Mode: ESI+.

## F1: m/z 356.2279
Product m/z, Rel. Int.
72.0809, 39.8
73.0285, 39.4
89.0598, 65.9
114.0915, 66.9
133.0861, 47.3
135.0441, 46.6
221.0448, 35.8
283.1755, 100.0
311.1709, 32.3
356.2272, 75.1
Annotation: Losses from the precursor: C2H7N to 311.1709. Formula candidates: C15H34NO8+ (score 0.77, explains 84%). If C15H34NO8+: main product ions: 311.1709 C13H27O8+, 283.1755 C12H27O7+, 135.0441 C8H7O2+, 133.0861 C6H13O3+, 89.0598 C4H9O2+, 73.0285 C3H5O2+. Retention 2.6 min.

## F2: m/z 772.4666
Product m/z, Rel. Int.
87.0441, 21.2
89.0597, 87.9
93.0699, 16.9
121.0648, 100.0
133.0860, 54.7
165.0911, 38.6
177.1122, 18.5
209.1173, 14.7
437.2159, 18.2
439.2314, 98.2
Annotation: Likely OCCOCCOCCOCCOCCOCCOCCOCCOCCOCCOCCOCCOCCOCCOCCOc1ccccc1 (C36H66O16, [M+NH4]+). Likely class: Phenol ethers. Estimated probability 0.70. Retention 4.6 min.
Annotated peaks: m/z 209.1173 C12H17O3+ (*CCOCCOCCOc1ccccc1); m/z 177.1122 C8H17O4+ (*CCOCCOCCOCCO); m/z 165.0911 C10H13O2+ (*CCOCCOc1ccccc1); m/z 133.0860 C6H13O3+ (*CCOCCOCCO); m/z 121.0648 C8H9O+ (*CCOc1ccccc1); m/z 93.0699 C7H9+; m/z 89.0597 C4H9O2+ (*CCOCCO); m/z 87.0441 C4H7O2+
Candidates for C36H66O16 [M+NH4]+, with the chance of each: OCCOCCOCCOCCOCCOCCOCCOCCOCCOCCOCCOCCOCCOCCOCCOc1ccccc1: 70%; other: 30%

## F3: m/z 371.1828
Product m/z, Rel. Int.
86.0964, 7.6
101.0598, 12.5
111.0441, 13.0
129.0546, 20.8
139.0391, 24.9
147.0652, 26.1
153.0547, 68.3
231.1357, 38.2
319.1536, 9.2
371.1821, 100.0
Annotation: Small ions: 153.0547 C8H9O3+, 147.0652 C6H11O4+, 139.0391 C7H7O3+, 129.0546 C6H9O3+, 111.0441 C6H7O2+, 101.0598 C5H9O2+, 86.0964 C5H12N+. Retention 4.1 min.

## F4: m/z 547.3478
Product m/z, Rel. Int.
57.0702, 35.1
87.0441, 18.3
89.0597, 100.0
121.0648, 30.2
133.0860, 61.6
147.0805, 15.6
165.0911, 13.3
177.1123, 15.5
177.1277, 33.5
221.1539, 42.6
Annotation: Ion C28H51O10+, likely [M+H]+ of C28H50O10; structure open. Estimated probability 0.71. Retention 5.5 min.
Annotated peaks: m/z 221.1539 C14H21O2+; m/z 177.1277 C12H17O+; m/z 177.1123 C8H17O4+; m/z 165.0911 C10H13O2+; m/z 147.0805 C10H11O+; m/z 133.0860 C6H13O3+; m/z 121.0648 C8H9O+; m/z 89.0597 C4H9O2+; m/z 87.0441 C4H7O2+; m/z 57.0702 C4H9+

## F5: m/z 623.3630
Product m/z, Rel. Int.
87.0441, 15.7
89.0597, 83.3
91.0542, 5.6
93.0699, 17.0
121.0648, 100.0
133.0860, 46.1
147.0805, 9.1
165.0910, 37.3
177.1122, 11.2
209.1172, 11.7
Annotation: Likely OCCOCCOCCOCCOCCOCCOCCOCCOCCOCCOCCOCCOc1ccccc1 (C30H54O13, [M+H]+). Likely class: Phenol ethers. Estimated probability 0.71. Retention 4.5 min.
Annotated peaks: m/z 209.1172 C12H17O3+ (*CCOCCOCCOc1ccccc1); m/z 177.1122 C8H17O4+ (*CCOCCOCCOCCO); m/z 165.0910 C10H13O2+ (*CCOCCOc1ccccc1); m/z 147.0805 C10H11O+; m/z 133.0860 C6H13O3+ (*CCOCCOCCO); m/z 121.0648 C8H9O+ (*CCOc1ccccc1); m/z 93.0699 C7H9+; m/z 91.0542 C7H7+; m/z 89.0597 C4H9O2+ (*CCOCCO); m/z 87.0441 C4H7O2+
Candidates for C30H54O13 [M+H]+, with the chance of each: OCCOCCOCCOCCOCCOCCOCCOCCOCCOCCOCCOCCOc1ccccc1: 71%; other: 29%

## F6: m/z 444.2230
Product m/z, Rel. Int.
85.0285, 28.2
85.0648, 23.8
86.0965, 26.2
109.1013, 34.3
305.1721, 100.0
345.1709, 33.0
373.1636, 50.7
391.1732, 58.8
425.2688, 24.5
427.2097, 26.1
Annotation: Ion formula C21H34NO9+; adduct and structure open. A better scan would help confirm this. Estimated probability 0.92. Retention 3.9 min.
Annotated peaks: m/z 373.1636 C21H25O6+ loss of H9NO3; m/z 345.1709 C20H25O5+ loss of CH9NO4; m/z 109.1013 C8H13+; m/z 85.0648 C5H9O+; m/z 85.0285 C4H5O2+

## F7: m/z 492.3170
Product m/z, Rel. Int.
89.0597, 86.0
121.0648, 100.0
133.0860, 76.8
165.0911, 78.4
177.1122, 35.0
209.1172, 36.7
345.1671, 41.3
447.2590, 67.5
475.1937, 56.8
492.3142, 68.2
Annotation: Losses from the precursor: C2H7N to 447.2590. Small ions: 165.0911 C10H13O2+, 133.0860 C6H13O3+, 121.0648 C8H9O+, 89.0597 C4H9O2+. Commonly read as 133.0860 (polyethylene glycol unit), 89.0597 (polyethylene glycol unit), though other structures fit. Formula candidates: C24H46NO9+ (score 0.26, explains 60%). Retention 4.3 min.

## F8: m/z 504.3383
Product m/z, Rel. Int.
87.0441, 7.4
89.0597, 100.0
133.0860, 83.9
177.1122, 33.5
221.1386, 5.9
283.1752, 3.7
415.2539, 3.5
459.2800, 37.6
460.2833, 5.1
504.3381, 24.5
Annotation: Tentatively CCOCCOCCOCCOCCOCCOCCOCCOCCOCCOCCO (C22H46O11, [M+NH4]+). Likely class: Organooxygen compounds. Estimated probability 0.64. Retention 3.0 min.
Annotated peaks: m/z 504.3381 precursor; m/z 459.2800 C20H43O11+ loss of C2H7N; m/z 221.1386 C10H21O5+; m/z 177.1122 C8H17O4+; m/z 133.0860 C6H13O3+; m/z 89.0597 C4H9O2+; m/z 87.0441 C4H7O2+
Candidates for C22H46O11 [M+NH4]+, with the chance of each: CCOCCOCCOCCOCCOCCOCCOCCOCCOCCOCCO: 64%; OCCOCCOCCOCCOCCCCOCCOCCOCCOCCOCCO: 3%; other: 33%

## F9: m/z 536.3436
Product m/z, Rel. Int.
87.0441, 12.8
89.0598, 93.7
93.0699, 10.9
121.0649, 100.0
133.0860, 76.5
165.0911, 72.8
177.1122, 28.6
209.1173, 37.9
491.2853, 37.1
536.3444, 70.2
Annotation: Losses from the precursor: C2H7N to 491.2853. Formula candidates: C26H50NO10+ (score 0.75, explains 93%). If C26H50NO10+: assigned ions: 491.2853 C24H43O10+, 209.1173 C12H17O3+, 177.1122 C8H17O4+, 165.0911 C10H13O2+, 133.0860 C6H13O3+, 121.0649 C8H9O+, 93.0699 C7H9+, 89.0598 C4H9O2+, 87.0441 C4H7O2+. Retention 4.4 min.

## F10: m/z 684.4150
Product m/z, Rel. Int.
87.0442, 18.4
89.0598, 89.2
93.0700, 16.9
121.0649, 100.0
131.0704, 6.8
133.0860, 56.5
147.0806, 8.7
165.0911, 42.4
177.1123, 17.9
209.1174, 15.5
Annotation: Tentatively OCCOCCOCCOCCOCCOCCOCCOCCOCCOCCOCCOCCOCCOc1ccccc1 (C32H58O14, [M+NH4]+). Likely class: Phenol ethers. Estimated probability 0.61. Retention 4.6 min.
Annotated peaks: m/z 209.1174 C12H17O3+; m/z 177.1123 C8H17O4+; m/z 165.0911 C10H13O2+; m/z 147.0806 C10H11O+; m/z 133.0860 C6H13O3+; m/z 131.0704 C6H11O3+; m/z 121.0649 C8H9O+; m/z 93.0700 C7H9+; m/z 89.0598 C4H9O2+; m/z 87.0442 C4H7O2+
Candidates for C32H58O14 [M+NH4]+, with the chance of each: OCCOCCOCCOCCOCCOCCOCCOCCOCCOCCOCCOCCOCCOc1ccccc1: 61%; other: 39%

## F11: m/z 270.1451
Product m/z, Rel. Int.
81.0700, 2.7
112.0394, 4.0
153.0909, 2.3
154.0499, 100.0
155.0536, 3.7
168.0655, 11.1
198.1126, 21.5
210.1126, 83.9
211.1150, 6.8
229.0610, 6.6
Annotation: Tentative composition C12H20N3O4+. This spectrum alone may not be enough to confirm it. Estimated probability 0.57. Retention 3.6 min.
Annotated peaks: m/z 210.1126 C11H16NO3+ loss of CH4N2O; m/z 198.1126 C10H16NO3+ loss of C2H4N2O; m/z 168.0655 C8H10NO3+; m/z 154.0499 C7H8NO3+

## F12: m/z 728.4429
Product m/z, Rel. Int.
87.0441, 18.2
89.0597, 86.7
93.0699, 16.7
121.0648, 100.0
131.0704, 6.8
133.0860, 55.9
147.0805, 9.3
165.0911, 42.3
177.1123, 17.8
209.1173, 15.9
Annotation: Tentatively OCCOCCOCCOCCOCCOCCOCCOCCOCCOCCOCCOCCOCCOCCOc1ccccc1 (C34H62O15, [M+NH4]+). Likely class: Phenol ethers. Estimated probability 0.64. Retention 4.6 min.
Annotated peaks: m/z 209.1173 C12H17O3+; m/z 177.1123 C8H17O4+; m/z 165.0911 C10H13O2+; m/z 147.0805 C10H11O+; m/z 133.0860 C6H13O3+; m/z 131.0704 C6H11O3+; m/z 121.0648 C8H9O+; m/z 93.0699 C7H9+; m/z 89.0597 C4H9O2+; m/z 87.0441 C4H7O2+
Candidates for C34H62O15 [M+NH4]+, with the chance of each: OCCOCCOCCOCCOCCOCCOCCOCCOCCOCCOCCOCCOCCOCCOc1ccccc1: 64%; other: 36%

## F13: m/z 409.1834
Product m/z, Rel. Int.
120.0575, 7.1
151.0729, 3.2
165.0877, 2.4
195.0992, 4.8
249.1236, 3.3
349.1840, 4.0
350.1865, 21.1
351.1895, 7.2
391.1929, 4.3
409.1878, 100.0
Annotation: Not annotated. Retention 2.7 min.

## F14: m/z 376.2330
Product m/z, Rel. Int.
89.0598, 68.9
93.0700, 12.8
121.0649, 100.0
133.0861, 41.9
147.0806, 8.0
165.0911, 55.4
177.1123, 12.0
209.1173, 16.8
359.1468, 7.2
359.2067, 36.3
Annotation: Likely OCCOCCOCCOCCOCCOCCOc1ccccc1 (C18H30O7, [M+NH4]+). Likely class: Phenol ethers. Estimated probability 0.77. Retention 4.2 min.
Annotated peaks: m/z 359.2067 C18H31O7+ loss of NH3; m/z 177.1123 C8H17O4+ (*CCOCCOCCOCCO); m/z 165.0911 C10H13O2+ (*CCOCCOc1ccccc1); m/z 147.0806 C10H11O+; m/z 133.0861 C6H13O3+ (*CCOCCOCCO); m/z 121.0649 C8H9O+ (*CCOc1ccccc1); m/z 93.0700 C7H9+; m/z 89.0598 C4H9O2+ (*CCOCCO)
Candidates for C18H30O7 [M+NH4]+, with the chance of each: OCCOCCOCCOCCOCCOCCOc1ccccc1: 77%; other: 23%

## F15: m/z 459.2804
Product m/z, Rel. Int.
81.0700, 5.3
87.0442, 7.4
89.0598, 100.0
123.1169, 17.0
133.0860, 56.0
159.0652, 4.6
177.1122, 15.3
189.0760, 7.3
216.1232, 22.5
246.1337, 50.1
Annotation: Likely decaethylene glycol, OCCOCCOCCOCCOCCOCCOCCOCCOCCOCCO (C20H42O11, [M+H]+). Likely class: Organooxygen compounds. Estimated probability 0.76. Retention 3.0 min.
Annotated peaks: m/z 189.0760 C8H13O5+; m/z 177.1122 C8H17O4+ (*CCOCCOCCOCCO); m/z 159.0652 C7H11O4+; m/z 133.0860 C6H13O3+ (*CCOCCOCCO); m/z 123.1169 C9H15+; m/z 89.0598 C4H9O2+ (*CCOCCO); m/z 87.0442 C4H7O2+; m/z 81.0700 C6H9+
Candidates for C20H42O11 [M+H]+, with the chance of each: decaethylene glycol, OCCOCCOCCOCCOCCOCCOCCOCCOCCOCCO: 76%; other: 24%

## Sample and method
Organism: Alternaria
MS platform: Q Exactive
Study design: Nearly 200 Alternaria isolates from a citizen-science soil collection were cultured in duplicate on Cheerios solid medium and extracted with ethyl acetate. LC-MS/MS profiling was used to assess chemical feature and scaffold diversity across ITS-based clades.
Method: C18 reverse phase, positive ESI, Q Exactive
Time: 3 weeks
Material: fungal culture extract
Extract: ethyl acetate
Title: Chemical and Genetic Fungal Diversity
